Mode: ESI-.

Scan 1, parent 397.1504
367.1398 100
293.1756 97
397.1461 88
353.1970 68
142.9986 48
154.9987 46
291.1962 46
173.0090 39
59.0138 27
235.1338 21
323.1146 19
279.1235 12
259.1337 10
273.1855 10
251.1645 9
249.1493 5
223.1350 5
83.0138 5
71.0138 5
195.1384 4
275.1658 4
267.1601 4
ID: Neutral losses: CH2O to 367.1398. Small ions: 142.9986 C5H3O5-, 59.0138 C2H3O2-. No formula scored well. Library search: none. CE 27.5.

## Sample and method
Study organism: Taxus wallichiana var. chinensis
Mass spectrometer: Q Exactive
Data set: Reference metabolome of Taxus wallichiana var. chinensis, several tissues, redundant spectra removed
